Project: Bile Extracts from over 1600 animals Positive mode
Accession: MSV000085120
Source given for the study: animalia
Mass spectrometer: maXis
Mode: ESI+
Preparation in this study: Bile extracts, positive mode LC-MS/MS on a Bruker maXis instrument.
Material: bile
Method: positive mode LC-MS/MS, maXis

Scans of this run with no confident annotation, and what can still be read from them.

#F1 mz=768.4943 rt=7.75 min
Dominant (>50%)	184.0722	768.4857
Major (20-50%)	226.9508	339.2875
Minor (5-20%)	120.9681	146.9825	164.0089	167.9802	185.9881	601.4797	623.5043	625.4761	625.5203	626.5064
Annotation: Best ion formula, uncertain: C43H72NNaO7P+. This ion alone may not settle the call.

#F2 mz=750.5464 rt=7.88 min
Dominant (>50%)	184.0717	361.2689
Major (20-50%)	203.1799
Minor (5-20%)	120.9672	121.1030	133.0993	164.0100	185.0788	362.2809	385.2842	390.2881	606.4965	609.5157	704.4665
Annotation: Best ion formula, uncertain: C43H77NO7P+. Likely class: Glycerophospholipids.

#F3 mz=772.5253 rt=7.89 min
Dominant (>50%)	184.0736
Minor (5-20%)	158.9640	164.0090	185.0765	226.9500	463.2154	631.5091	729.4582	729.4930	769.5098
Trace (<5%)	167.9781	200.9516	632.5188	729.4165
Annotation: Best ion formula, uncertain: C45H75NO7P+.

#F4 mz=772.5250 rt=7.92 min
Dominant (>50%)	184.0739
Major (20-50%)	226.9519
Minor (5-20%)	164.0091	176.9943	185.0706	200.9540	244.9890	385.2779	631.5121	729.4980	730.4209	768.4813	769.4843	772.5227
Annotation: Mass differences fit C2H8NO4P to 631.5121. Best ion formula, uncertain: C45H75NO7P+.

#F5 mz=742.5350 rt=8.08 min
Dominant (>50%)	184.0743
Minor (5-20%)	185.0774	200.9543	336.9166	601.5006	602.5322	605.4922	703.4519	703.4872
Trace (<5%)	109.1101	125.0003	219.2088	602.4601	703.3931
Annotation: C41H77NO8P+; most likely C41H76NO8P as [M+H]+. No structure assigned. Likely class: Glycerophospholipids.

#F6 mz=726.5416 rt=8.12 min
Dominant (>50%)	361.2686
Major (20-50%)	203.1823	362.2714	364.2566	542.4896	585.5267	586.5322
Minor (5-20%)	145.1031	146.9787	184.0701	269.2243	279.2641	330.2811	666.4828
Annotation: Mass differences fit C2H8NO4P to 585.5267. Main product ions: 666.4828 C38H69NO6P+, 586.5322 C35H73NO3P+, 585.5267 C39H69O3+. Ion formula C41H77NO7P+; adduct and structure open.

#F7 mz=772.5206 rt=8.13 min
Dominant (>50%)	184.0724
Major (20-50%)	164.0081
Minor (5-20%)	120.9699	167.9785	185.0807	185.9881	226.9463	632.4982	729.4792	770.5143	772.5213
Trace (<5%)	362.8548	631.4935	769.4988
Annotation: Best ion formula, uncertain: C43H76NNaO7P+. Likely class: Glycerophospholipids. This ion alone may not settle the call.

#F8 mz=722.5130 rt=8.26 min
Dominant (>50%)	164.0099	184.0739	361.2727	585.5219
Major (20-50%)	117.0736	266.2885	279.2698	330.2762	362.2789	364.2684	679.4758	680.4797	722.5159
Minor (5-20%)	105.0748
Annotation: Best ion formula, uncertain: C41H73NO7P+. Likely class: Glycerophospholipids. This scan alone may not settle the call.
